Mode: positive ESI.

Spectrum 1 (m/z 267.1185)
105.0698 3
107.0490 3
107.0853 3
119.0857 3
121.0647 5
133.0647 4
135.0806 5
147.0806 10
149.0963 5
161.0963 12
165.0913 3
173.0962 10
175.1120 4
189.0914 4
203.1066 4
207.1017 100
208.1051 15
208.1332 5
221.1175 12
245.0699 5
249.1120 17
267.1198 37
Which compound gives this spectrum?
Ion formula probably C12H20NaO5+. A better scan would help confirm this. (p = 0.76). RT 2.7 min.
Fragment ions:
  267.1198: C12H20NaO5+ precursor
  207.1017: C12H15O3+ loss of H5NaO2
  189.0914: C12H13O2+ loss of H7NaO3
  173.0962: C12H13O+ loss of H7NaO4
  161.0963: C11H13O+ loss of CH7NaO4
  149.0963: C10H13O+ loss of C2H7NaO4
  147.0806: C10H11O+ loss of C2H9NaO4
  135.0806: C9H11O+ loss of C3H9NaO4
  121.0647: C8H9O+ loss of C4H11NaO4

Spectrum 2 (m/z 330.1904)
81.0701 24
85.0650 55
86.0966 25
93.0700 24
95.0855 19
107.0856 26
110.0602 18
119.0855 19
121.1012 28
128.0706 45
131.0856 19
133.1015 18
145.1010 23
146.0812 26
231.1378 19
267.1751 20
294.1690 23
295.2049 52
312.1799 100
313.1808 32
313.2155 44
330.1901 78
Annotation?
Ion formula probably C16H28NO6+. (p = 0.53). RT 2.7 min.
Fragment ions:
  330.1901: C16H28NO6+ precursor
  312.1799: C16H26NO5+ loss of H2O
  294.1690: C16H24NO4+ loss of 2 H2O
  231.1378: C15H19O2+ loss of CH9NO4
  146.0812: C6H12NO3+ loss of C10H16O3
  145.1010: C11H13+ loss of C5H15NO6
  133.1015: C10H13+ loss of C6H15NO6
  131.0856: C10H11+ loss of C6H17NO6
  128.0706: C6H10NO2+
  119.0855: C9H11+
  110.0602: C6H8NO+
  107.0856: C8H11+
  95.0855: C7H11+
  93.0700: C7H9+
  86.0966: C5H12N+
  85.0650: C5H9O+
  81.0701: C6H9+

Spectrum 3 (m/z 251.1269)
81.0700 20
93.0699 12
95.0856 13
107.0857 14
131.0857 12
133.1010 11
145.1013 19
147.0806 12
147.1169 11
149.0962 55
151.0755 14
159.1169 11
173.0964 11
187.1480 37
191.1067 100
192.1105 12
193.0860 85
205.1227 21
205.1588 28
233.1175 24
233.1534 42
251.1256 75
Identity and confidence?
Precursor loses H2O to 233.1175, CH2O2 to 205.1227, C2H4O2 to 191.1067. Ranked ion formulas (unconfirmed): C14H19O4+ (score 0.86, explains 84%). Top candidate: [M+H]+ of C14H18O4. If C14H19O4+: main product ions: 233.1175 C14H17O3+, 205.1227 C13H17O2+, 193.0860 C11H13O3+, 191.1067 C12H15O2+, 173.0964 C12H13O+, 159.1169 C12H15+, 151.0755 C9H11O2+, 149.0962 C10H13O+, 147.1169 C11H15+, 147.0806 C10H11O+, 145.1013 C11H13+, 133.1010 C10H13+, 131.0857 C10H11+, 107.0857 C8H11+, 95.0856 C7H11+, 93.0699 C7H9+, 81.0700 C6H9+. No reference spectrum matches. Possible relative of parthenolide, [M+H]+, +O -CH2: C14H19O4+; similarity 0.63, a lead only. RT 2.8 min.

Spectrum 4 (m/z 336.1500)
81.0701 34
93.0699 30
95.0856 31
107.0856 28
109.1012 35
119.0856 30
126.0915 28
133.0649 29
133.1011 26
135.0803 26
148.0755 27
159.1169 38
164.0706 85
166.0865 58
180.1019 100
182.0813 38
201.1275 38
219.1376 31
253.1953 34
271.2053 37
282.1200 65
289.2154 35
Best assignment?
Precursor loses 3 H2O to 282.1200. By mass alone: 133.1011 C10H13+, 119.0856 C9H11+, 109.1012 C8H13+, 107.0856 C8H11+, 95.0856 C7H11+, 93.0699 C7H9+, 81.0701 C6H9+. No confident formula. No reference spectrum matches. RT 2.7 min.

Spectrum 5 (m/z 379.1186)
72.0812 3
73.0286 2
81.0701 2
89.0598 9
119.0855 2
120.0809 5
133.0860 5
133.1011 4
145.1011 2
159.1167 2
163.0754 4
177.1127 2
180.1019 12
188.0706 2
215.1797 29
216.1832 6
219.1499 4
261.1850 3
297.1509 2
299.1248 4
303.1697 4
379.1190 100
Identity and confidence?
By mass alone: 159.1167 C12H15+, 145.1011 C11H13+, 133.1011 C10H13+, 120.0809 C8H10N+, 119.0855 C9H11+, 89.0598 C4H9O2+, 81.0701 C6H9+, 73.0286 C3H5O2+, 72.0812 C4H10N+. Commonly read as 120.0809 (phenylalanine immonium), 89.0598 (polyethylene glycol unit), though other structures fit. No confident formula. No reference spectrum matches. RT 2.7 min.

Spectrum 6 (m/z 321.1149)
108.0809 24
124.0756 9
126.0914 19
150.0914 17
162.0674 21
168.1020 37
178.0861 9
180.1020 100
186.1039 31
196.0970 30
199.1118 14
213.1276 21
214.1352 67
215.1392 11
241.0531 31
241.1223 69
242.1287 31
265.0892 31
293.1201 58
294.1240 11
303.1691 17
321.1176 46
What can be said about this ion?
Precursor loses CO to 293.1201. By mass alone: 108.0809 C7H10N+. No confident formula. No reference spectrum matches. RT 2.7 min.

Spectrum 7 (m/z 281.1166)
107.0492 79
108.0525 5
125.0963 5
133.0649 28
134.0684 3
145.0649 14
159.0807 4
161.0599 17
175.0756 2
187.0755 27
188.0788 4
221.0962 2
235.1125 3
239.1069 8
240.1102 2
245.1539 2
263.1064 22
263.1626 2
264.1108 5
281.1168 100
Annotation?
Ion formula C18H17O3+; adduct and structure open. (p = 1.00). RT 2.8 min.
Possible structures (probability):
  Enterolactone, O=C1OCC(Cc2cccc(O)c2)C1Cc1cccc(O)c1 as [M+H-H2O]+ 0.24
  O=CC(=Cc1ccc(O)cc1)CC=Cc1ccc(O)cc1 as [M+H]+ 0.09
  none of these 0.67
Fragment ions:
  281.1168: C18H17O3+ precursor
  263.1064: C18H15O2+ loss of H2O
  239.1069: C16H15O2+ loss of C2H2O
  187.0755: C12H11O2+ loss of C6H6O
  161.0599: C10H9O2+ loss of C8H8O
  159.0807: C11H11O+ loss of C7H6O2
  145.0649: C10H9O+ loss of C8H8O2
  133.0649: C9H9O+ loss of C9H8O2
  107.0492: C7H7O+ loss of C11H10O2

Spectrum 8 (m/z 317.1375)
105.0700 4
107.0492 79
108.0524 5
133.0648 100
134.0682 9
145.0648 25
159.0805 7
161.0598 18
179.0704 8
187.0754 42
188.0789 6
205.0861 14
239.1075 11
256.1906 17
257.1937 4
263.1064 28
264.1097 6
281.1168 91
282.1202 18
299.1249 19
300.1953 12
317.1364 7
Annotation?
Ion C18H21O5+, likely [M+H]+ of C18H20O5; structure open. (p = 0.75). RT 2.7 min.
Fragment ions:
  317.1364: C18H21O5+ precursor
  281.1168: C18H17O3+ loss of 2 H2O
  263.1064: C18H15O2+ loss of 3 H2O
  239.1075: C16H15O2+ loss of C2H6O3
  205.0861: C12H13O3+ loss of C6H8O2
  187.0754: C12H11O2+ loss of C6H10O3
  179.0704: C10H11O3+ loss of C8H10O2
  161.0598: C10H9O2+ loss of C8H12O3
  159.0805: C11H11O+ loss of C7H10O4
  145.0648: C10H9O+ loss of C8H12O4
  133.0648: C9H9O+ loss of C9H12O4
  107.0492: C7H7O+
  105.0700: C8H9+

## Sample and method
Organism: Rattus norvegicus
Mass spectrometer: Q Exactive
Preparation in this study: Fecal pellets (50 mg) extracted with 50% MeOH, bead homogenized, lyophilized, resuspended in 50% MeOH; Vanquish UHPLC Kinetex C18, Q Exactive, positive mode, MS/MS.
Material: feces
Project: ONR RatStudy
